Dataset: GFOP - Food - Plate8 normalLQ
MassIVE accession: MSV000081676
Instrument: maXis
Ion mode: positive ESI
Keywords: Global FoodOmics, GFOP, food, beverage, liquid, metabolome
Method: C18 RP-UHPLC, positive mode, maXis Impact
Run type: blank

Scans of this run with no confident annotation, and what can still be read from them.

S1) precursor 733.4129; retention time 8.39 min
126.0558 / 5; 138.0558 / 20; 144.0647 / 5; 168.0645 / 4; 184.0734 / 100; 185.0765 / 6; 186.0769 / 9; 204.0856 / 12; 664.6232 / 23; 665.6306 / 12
Small ions: 138.0558 C7H8NO2+, 126.0558 C6H8NO2+.

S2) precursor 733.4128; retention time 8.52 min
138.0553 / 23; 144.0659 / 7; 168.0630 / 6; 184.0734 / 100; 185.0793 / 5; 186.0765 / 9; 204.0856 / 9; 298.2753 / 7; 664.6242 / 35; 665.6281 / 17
Small ions: 144.0659 C6H10NO3+, 138.0553 C7H8NO2+.

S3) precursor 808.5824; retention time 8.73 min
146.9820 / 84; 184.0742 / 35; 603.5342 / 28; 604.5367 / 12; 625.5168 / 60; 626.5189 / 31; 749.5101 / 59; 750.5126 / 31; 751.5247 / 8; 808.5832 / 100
Likely formula C44H84NO8P ([M+Na]+, ion C44H84NNaO8P+). Likely class: Glycerophospholipids.
Fragment ions: 146.9820 C2H5NaO4P+; 749.5101 C41H75NaO8P+ loss of C3H9N; 750.5126 C41H76NaO8P+•; 751.5247 C41H77NaO8P+ loss of C3H7N; 808.5832 C44H84NNaO8P+ precursor

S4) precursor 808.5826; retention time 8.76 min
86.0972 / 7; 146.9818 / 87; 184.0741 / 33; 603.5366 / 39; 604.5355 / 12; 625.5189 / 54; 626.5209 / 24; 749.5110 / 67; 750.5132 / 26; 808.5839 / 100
Likely formula C44H84NO8P ([M+Na]+, ion C44H84NNaO8P+). Likely class: Glycerophospholipids.
Fragment ions: 86.0972 C5H12N+; 146.9818 C2H5NaO4P+; 603.5366 C39H71O4+; 749.5110 C41H75NaO8P+ loss of C3H9N; 808.5839 C44H84NNaO8P+ precursor

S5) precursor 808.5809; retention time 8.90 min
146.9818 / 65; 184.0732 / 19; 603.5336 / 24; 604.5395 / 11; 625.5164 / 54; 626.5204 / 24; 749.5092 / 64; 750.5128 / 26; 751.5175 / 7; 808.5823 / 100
Likely formula C44H84NO8P ([M+Na]+, ion C44H84NNaO8P+). Likely class: Glycerophospholipids.
Fragment ions: 146.9818 C2H5NaO4P+; 749.5092 C41H75NaO8P+ loss of C3H9N; 808.5823 C44H84NNaO8P+ precursor

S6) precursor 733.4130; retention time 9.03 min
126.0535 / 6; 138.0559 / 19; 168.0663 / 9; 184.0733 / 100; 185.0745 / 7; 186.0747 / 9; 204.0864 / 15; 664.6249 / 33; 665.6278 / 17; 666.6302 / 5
Small ions: 168.0663 C8H10NO3+, 138.0559 C7H8NO2+.

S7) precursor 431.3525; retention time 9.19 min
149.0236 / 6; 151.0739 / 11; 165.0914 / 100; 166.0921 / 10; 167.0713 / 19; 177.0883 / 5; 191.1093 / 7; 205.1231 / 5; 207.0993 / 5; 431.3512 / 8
Ranked ion formulas (unconfirmed): C28H47O3+ (42% of fragment height). If C28H47O3+: fragments: 205.1231 C13H17O2+, 165.0914 C10H13O2+, 149.0236 C8H5O3+.

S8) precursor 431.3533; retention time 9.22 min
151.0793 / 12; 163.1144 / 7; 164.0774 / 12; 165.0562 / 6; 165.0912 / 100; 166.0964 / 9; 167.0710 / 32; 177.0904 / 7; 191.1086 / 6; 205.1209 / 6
Ranked ion formulas (unconfirmed): C28H47O3+ (53% of fragment height). If C28H47O3+: peaks explained: 177.0904 C11H13O2+, 167.0710 C9H11O3+, 165.0912 C10H13O2+.

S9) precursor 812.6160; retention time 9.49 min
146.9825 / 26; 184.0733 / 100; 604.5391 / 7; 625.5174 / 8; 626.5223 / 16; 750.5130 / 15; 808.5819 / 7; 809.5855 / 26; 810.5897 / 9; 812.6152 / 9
A weak lead: PC 38:3, C46H86NO8P, [M+H]+. The call may need more than this one scan.
Fragment ions: 184.0733 C5H15NO4P+; 604.5391 C35H75NO4P+; 625.5174 C34H74O7P+; 812.6152 C46H87NO8P+ precursor

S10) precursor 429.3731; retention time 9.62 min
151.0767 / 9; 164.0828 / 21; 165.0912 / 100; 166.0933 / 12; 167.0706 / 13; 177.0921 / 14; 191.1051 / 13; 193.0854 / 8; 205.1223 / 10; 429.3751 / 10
Ion formula C29H49O2+; adduct and structure open. Likely class: Prenol lipids. This scan alone may not settle the call.
Candidates for C29H48O2 [M+H]+, with the chance of each: 0.30 C=C(C)CCCC(C)CCCC(C)CCCC1(C)CCc2c(C)c(O)c(C)c(C)c2O1; 0.03 C=C(C)C(CCC(C)CCCC(C)C)CCC1(C)CCc2c(C)c(O)c(C)c(C)c2O1; 0.67 other
Fragment ions: 164.0828 C10H12O2+•; 165.0912 C10H13O2+; 205.1223 C13H17O2+; 429.3751 C29H49O2+ precursor

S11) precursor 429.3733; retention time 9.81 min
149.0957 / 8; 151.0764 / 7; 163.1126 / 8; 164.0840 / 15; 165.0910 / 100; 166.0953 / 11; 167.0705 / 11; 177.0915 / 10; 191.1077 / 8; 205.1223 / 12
Likely formula C29H48O2 ([M+H]+, ion C29H49O2+). Likely class: Prenol lipids.
Candidates for C29H48O2 [M+H]+, with the chance of each: 0.13 Cc1c(C)c2c(c(C)c1O)C=CC(C)(CCCC(C)CCCC(C)CCCC(C)C)O2; 0.03 C=C(C)C(CCC(C)CCCC(C)C)CCC1(C)CCc2c(C)c(O)c(C)c(C)c2O1; 0.84 other
Fragment ions: 149.0957 C10H13O+; 163.1126 C11H15O+; 164.0840 C10H12O2+•; 165.0910 C10H13O2+; 177.0915 C11H13O2+; 191.1077 C12H15O2+; 205.1223 C13H17O2+

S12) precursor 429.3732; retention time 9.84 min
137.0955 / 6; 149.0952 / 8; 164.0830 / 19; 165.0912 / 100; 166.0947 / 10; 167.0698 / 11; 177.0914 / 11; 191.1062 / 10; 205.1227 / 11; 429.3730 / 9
Ion formula probably C29H49O2+.
Candidates, with the chance of each: 0.30 Cc1c(C)c2c(c(C)c1O)C=CC(C)(CCCC(C)CCCC(C)CCCC(C)C)O2 as [M+H]+; 0.07 Tocopherylquinone, CC1=C(C)C(=O)C(CCC(C)(O)CCCC(C)CCCC(C)CCCC(C)C)=C(C)C1=O as [M+H-H2O]+; 0.63 other
Fragment ions: 137.0955 C9H13O+; 149.0952 C10H13O+; 164.0830 C10H12O2+•; 165.0912 C10H13O2+; 177.0914 C11H13O2+; 191.1062 C12H15O2+; 205.1227 C13H17O2+; 429.3730 C29H49O2+ precursor

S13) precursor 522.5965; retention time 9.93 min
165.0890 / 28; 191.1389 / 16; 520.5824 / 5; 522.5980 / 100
Ion formula C36H76N+; adduct and structure open. This scan alone may not settle the call.

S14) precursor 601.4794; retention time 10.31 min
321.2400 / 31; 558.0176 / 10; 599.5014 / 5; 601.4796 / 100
Ion formula probably C36H66NaO5+. This scan alone may not settle the call.
Fragment ions: 321.2400 C18H34NaO3+; 601.4796 C36H66NaO5+ precursor

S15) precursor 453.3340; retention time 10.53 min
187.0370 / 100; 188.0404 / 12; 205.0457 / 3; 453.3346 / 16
Ion formula probably C28H46NaO3+.
Candidates for C28H46O3 [M+Na]+, with the chance of each: 0.11 Cc1c(O)cc2c(c1C=O)OC(C)(CCCC(C)CCCC(C)CCCC(C)C)CC2; 0.10 Cc1cc(O)c(C=O)c2c1OC(C)(CCCC(C)CCCC(C)CCCC(C)C)CC2; 0.06 CC(=O)c1c(O)ccc2c1OC(C)(CCCC(C)CCCC(C)CCCC(C)C)CC2; 0.04 CC(=O)c1cc2c(cc1O)OC(C)(CCCC(C)CCCC(C)CCCC(C)C)CC2; 0.69 other
Fragment ions: 187.0370 C9H8NaO3+; 453.3346 C28H46NaO3+ precursor

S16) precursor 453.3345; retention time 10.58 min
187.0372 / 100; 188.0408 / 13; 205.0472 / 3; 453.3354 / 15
Ion formula probably C28H46NaO3+.
Candidates for C28H46O3 [M+Na]+, with the chance of each: 0.11 Cc1c(O)cc2c(c1C=O)OC(C)(CCCC(C)CCCC(C)CCCC(C)C)CC2; 0.10 Cc1cc(O)c(C=O)c2c1OC(C)(CCCC(C)CCCC(C)CCCC(C)C)CC2; 0.06 CC(=O)c1c(O)ccc2c1OC(C)(CCCC(C)CCCC(C)CCCC(C)C)CC2; 0.04 CC(=O)c1cc2c(cc1O)OC(C)(CCCC(C)CCCC(C)CCCC(C)C)CC2; 0.69 other
Fragment ions: 187.0372 C9H8NaO3+; 453.3354 C28H46NaO3+ precursor

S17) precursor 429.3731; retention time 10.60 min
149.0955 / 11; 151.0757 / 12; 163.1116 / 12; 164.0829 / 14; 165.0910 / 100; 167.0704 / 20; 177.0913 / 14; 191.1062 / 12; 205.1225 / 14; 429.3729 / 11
Ion formula probably C29H49O2+.
Candidates, with the chance of each: 0.30 Cc1c(C)c2c(c(C)c1O)C=CC(C)(CCCC(C)CCCC(C)CCCC(C)C)O2 as [M+H]+; 0.07 Tocopherylquinone, CC1=C(C)C(=O)C(CCC(C)(O)CCCC(C)CCCC(C)CCCC(C)C)=C(C)C1=O as [M+H-H2O]+; 0.63 other
Fragment ions: 149.0955 C10H13O+; 151.0757 C9H11O2+; 163.1116 C11H15O+; 164.0829 C10H12O2+•; 165.0910 C10H13O2+; 177.0913 C11H13O2+; 191.1062 C12H15O2+; 205.1225 C13H17O2+; 429.3729 C29H49O2+ precursor

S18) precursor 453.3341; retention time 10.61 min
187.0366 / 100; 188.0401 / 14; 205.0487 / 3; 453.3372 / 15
Ion formula probably C28H46NaO3+.
Candidates for C28H46O3 [M+Na]+, with the chance of each: 0.11 Cc1c(O)cc2c(c1C=O)OC(C)(CCCC(C)CCCC(C)CCCC(C)C)CC2; 0.10 Cc1cc(O)c(C=O)c2c1OC(C)(CCCC(C)CCCC(C)CCCC(C)C)CC2; 0.06 CC(=O)c1c(O)ccc2c1OC(C)(CCCC(C)CCCC(C)CCCC(C)C)CC2; 0.04 CC(=O)c1cc2c(cc1O)OC(C)(CCCC(C)CCCC(C)CCCC(C)C)CC2; 0.69 other
Fragment ions: 187.0366 C9H8NaO3+; 453.3372 C28H46NaO3+ precursor

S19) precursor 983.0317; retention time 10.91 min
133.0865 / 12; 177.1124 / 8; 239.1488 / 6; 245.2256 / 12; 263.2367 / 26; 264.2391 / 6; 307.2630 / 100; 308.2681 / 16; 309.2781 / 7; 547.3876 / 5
No confident match or formula.

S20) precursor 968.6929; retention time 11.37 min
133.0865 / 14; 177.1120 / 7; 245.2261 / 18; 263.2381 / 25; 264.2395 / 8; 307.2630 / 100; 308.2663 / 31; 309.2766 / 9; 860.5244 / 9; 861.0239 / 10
Unassigned.

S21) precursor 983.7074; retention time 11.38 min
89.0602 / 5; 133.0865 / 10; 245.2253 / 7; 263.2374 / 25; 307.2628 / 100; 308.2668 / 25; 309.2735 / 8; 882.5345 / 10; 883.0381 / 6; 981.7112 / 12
Small ions: 89.0602 C4H9O2+.

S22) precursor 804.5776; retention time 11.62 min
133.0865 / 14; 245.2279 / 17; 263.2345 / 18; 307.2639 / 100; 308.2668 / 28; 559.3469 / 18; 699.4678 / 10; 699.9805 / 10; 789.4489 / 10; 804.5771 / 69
Not annotated.

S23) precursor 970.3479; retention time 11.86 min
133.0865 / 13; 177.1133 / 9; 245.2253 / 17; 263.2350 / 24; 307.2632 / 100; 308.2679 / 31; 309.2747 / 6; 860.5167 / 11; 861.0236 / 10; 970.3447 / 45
Not annotated.

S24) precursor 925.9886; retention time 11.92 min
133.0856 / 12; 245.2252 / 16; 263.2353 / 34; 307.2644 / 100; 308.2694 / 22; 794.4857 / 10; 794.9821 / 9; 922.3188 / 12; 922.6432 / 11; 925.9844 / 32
No annotation.

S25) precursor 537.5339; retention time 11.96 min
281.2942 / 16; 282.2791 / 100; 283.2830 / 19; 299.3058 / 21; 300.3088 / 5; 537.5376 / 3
Tentatively N-[2-(hexadecanoylamino)ethyl]hexadecanamide, CCCCCCCCCCCCCCCC(=O)NCCNC(=O)CCCCCCCCCCCCCCC or a related isomer (C34H68N2O2, [M+H]+). Likely class: Fatty Acyls.
Candidates for C34H68N2O2 [M+H]+, with the chance of each: 0.68 N-[2-(hexadecanoylamino)ethyl]hexadecanamide, CCCCCCCCCCCCCCCC(=O)NCCNC(=O)CCCCCCCCCCCCCCC; 0.32 other
Fragment ions: 281.2942 C18H37N2+; 282.2791 C18H36NO+; 299.3058 C18H39N2O+; 537.5376 C34H69N2O2+ precursor

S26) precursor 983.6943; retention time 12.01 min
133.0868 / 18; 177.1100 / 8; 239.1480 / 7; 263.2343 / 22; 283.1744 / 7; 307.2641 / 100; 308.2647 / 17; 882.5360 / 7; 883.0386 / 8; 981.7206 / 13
Not annotated.

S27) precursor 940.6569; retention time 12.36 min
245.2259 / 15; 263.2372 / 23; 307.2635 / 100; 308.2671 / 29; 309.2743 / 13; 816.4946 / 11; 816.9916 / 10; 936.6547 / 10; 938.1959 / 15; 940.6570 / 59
No annotation.

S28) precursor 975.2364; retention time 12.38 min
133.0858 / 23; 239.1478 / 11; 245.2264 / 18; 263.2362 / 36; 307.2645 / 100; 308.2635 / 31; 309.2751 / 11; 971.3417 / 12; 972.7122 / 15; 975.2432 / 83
No confident match or formula.

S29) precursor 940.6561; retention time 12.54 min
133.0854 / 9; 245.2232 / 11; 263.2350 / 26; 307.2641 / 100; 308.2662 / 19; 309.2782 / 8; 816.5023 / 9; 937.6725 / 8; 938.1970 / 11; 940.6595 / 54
Unknown.

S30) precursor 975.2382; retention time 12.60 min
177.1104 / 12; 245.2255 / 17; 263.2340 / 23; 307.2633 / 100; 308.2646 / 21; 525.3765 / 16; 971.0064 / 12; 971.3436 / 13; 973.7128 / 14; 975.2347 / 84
No confident match or formula.
